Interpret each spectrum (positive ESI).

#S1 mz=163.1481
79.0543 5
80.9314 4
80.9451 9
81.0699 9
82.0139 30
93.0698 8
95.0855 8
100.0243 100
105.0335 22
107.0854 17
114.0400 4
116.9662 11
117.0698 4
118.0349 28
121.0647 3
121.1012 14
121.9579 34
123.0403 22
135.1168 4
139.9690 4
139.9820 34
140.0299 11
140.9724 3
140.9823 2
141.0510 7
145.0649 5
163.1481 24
Ion formula C12H19+; adduct and structure open. Possibly formed in the source. Some main peaks are unassigned, so the spectrum may be mixed. Observed at 4.3 min.

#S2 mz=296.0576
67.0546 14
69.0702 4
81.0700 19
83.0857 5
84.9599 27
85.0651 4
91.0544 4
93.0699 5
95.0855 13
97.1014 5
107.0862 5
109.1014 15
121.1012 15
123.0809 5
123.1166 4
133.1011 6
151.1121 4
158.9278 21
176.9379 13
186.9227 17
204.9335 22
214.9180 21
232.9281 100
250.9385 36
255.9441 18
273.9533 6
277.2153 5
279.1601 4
Reads as inorganic or metal-containing ion. (p = 0.80). Observed at 4.5 min.

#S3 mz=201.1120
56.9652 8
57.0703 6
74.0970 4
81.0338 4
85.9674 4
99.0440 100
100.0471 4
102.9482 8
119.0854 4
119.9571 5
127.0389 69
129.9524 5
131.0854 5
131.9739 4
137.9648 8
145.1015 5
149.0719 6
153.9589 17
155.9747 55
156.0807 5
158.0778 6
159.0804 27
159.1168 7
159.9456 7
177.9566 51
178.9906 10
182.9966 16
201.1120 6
C10H17O4+; most likely C10H16O4 as [M+H]+. No structure assigned. (p = 0.79). Observed at 4.4 min.
Assigned peaks: m/z 57.0703 C4H9+; m/z 99.0440 C5H7O2+; m/z 119.0854 C9H11+ loss of CH6O4; m/z 127.0389 C6H7O3+ loss of C4H10O; m/z 201.1120 precursor

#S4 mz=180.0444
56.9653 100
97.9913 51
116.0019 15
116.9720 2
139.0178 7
Reads as calcium adduct ion (CaC6H10N3O+). (p = 0.94). Observed at 4.3 min.

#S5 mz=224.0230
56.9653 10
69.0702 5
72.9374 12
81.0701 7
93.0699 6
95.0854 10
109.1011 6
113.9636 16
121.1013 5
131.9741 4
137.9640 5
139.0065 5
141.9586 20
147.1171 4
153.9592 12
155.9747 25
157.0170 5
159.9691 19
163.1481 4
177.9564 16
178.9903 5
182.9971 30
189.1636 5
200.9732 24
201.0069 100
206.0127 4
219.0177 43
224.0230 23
Reads as inorganic or metal-containing ion. This scan alone may not settle the call. (p = 0.78). Observed at 4.4 min.

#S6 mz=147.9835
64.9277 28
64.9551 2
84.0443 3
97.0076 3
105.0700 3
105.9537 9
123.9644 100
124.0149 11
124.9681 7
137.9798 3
Reads as inorganic or metal-containing ion. (p = 0.80). Observed at 4.3 min.

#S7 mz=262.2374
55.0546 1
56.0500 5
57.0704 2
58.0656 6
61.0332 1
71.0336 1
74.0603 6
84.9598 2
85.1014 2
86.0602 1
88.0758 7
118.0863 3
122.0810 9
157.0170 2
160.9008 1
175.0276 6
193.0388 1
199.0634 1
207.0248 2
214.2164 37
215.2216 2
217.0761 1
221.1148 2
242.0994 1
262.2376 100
[M+H]+ of C14H31NO3; a weak lead is N,N-bis(2-hydroxyethyl)decan-1-amine oxide, CCCCCCCCCC[N+]([O-])(CCO)CCO or something close to it. (p = 0.62). Observed at 4.4 min.
Chance of each structure for C14H31NO3 [M+H]+: N,N-bis(2-hydroxyethyl)decan-1-amine oxide, CCCCCCCCCC[N+]([O-])(CCO)CCO 0.62; not listed 0.38
Assigned peaks: m/z 56.0500 C3H6N+; m/z 57.0704 C4H9+; m/z 58.0656 C3H8N+; m/z 74.0603 C3H8NO+; m/z 85.1014 C6H13+; m/z 88.0758 C4H10NO+; m/z 118.0863 C5H12NO2+; m/z 122.0810 C4H12NO3+; m/z 214.2164 C13H28NO+ loss of CH4O2; m/z 262.2376 precursor

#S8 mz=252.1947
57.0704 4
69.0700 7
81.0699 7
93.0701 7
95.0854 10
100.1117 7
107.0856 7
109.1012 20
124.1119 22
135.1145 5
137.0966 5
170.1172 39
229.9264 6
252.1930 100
Fragments with one fitting formula: 137.0966 C9H13O+, 124.1119 C8H14N+, 109.1012 C8H13+, 107.0856 C8H11+, 100.1117 C6H14N+, 95.0854 C7H11+, 93.0701 C7H9+, 81.0699 C6H9+, 69.0700 C5H9+, 57.0704 C4H9+. Formula candidates: C15H26NO2+ (score 0.48, explains 89%). Observed at 4.4 min.

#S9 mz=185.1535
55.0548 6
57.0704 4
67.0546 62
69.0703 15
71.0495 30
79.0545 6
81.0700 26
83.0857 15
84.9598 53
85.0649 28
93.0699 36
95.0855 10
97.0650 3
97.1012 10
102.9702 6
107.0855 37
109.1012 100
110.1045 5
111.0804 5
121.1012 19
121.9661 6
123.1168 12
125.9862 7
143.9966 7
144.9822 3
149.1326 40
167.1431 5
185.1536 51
C11H21O2+; most likely C11H20O2 as [M+H]+. No structure assigned. (p = 0.88). Observed at 4.4 min.
Assigned peaks: m/z 55.0548 C4H7+; m/z 67.0546 C5H7+; m/z 69.0703 C5H9+; m/z 71.0495 C4H7O+; m/z 79.0545 C6H7+; m/z 81.0700 C6H9+; m/z 83.0857 C6H11+; m/z 85.0649 C5H9O+; m/z 93.0699 C7H9+ loss of C4H12O2; m/z 95.0855 C7H11+ loss of C4H10O2; m/z 97.1012 C7H13+ loss of C4H8O2; m/z 107.0855 C8H11+ loss of C3H10O2; m/z 109.1012 C8H13+ loss of C3H8O2; m/z 111.0804 C7H11O+ loss of C4H10O; m/z 121.1012 C9H13+ loss of C2H8O2; m/z 123.1168 C9H15+ loss of C2H6O2; m/z 149.1326 C11H17+ loss of 2 H2O; m/z 167.1431 C11H19O+ loss of H2O; m/z 185.1536 precursor

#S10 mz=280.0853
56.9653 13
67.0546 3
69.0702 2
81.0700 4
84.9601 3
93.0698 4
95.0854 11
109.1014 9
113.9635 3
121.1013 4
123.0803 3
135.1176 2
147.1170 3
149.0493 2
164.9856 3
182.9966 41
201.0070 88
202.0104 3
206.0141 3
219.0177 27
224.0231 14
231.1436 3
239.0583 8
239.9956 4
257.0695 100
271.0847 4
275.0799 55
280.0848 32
Reads as metal adduct ion. (p = 0.61). Observed at 4.4 min.

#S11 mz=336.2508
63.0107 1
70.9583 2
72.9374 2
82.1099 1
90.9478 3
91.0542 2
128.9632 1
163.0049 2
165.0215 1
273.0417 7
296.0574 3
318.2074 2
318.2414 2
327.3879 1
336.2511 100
Losses from the precursor: H2O to 318.2414. Fragments with one fitting formula: 91.0542 C7H7+. Possible markers: 91.0542 (benzyl or tropylium). Observed at 4.4 min.

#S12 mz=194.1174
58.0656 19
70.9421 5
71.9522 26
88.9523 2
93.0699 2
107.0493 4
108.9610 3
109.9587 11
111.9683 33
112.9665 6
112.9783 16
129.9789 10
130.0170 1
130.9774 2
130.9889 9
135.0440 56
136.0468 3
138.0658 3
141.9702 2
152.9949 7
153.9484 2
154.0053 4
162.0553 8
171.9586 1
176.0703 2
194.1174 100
C11H16NO2+; most likely C11H16NO2 as [M]+. No structure assigned. Observed at 4.3 min.

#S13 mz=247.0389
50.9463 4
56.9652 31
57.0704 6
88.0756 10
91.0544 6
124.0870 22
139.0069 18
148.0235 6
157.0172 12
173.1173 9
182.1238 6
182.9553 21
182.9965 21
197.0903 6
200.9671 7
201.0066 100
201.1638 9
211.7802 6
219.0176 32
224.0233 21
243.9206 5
Fragments with one fitting formula: 91.0544 C7H7+, 88.0756 C4H10NO+, 57.0704 C4H9+. Observed at 4.4 min.

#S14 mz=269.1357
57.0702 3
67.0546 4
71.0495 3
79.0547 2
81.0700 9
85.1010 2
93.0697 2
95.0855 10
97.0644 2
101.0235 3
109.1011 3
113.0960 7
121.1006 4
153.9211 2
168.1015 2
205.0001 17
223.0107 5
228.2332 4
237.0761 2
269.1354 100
Best ion formula, uncertain: C12H22NaO5+. This ion alone may not settle the call. (p = 0.74). Observed at 4.4 min.
Assigned peaks: m/z 57.0702 C4H9+; m/z 67.0546 C5H7+; m/z 71.0495 C4H7O+; m/z 79.0547 C6H7+; m/z 81.0700 C6H9+; m/z 85.1010 C6H13+; m/z 93.0697 C7H9+; m/z 95.0855 C7H11+; m/z 97.0644 C6H9O+; m/z 101.0235 C4H5O3+; m/z 109.1011 C8H13+; m/z 113.0960 C7H13O+; m/z 121.1006 C9H13+; m/z 269.1354 precursor

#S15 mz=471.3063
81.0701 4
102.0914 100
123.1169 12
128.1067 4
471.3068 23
Best ion formula, uncertain: C24H43N2O7+. (p = 0.80). Observed at 4.5 min.
Assigned peaks: m/z 81.0701 C6H9+; m/z 102.0914 C5H12NO+; m/z 123.1169 C9H15+; m/z 128.1067 C7H14NO+; m/z 471.3068 precursor

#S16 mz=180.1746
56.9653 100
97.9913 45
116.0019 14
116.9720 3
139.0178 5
Ion formula C12H22N+; adduct and structure open. Possibly formed in the source. Some main peaks are unassigned, so the spectrum may be mixed. Observed at 4.3 min.

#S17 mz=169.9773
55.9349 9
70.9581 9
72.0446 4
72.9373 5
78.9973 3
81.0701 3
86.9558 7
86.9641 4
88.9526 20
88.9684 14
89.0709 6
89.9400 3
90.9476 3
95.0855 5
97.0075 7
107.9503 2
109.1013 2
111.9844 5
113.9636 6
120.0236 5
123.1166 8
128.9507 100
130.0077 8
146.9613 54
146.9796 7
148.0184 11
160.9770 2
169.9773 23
Reads as inorganic or metal-containing ion. (p = 0.80). Observed at 4.4 min.

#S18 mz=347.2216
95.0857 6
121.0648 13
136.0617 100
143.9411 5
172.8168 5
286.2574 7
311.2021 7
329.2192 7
Ion formula C21H31O4+; adduct and structure open. This scan alone may not settle the call. Observed at 4.3 min.

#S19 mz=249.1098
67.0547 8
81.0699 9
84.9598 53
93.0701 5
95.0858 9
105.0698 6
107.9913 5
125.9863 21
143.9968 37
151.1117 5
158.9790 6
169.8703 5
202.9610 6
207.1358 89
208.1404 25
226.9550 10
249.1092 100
Fragments with one fitting formula: 151.1117 C10H15O+, 105.0698 C8H9+, 95.0858 C7H11+, 93.0701 C7H9+, 81.0699 C6H9+, 67.0547 C5H7+. Observed at 4.4 min.

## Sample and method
Organism: Mus musculus
Instrument: Q Exactive
Sample metadata: extract: methanol-water (4:1); health: healthy; method: C18 reverse phase, positive mode, Q Exactive; treatment: control (no sleep deprivation); material: serum; strain: C57BL/6N
Title: ONR Primary - plasma
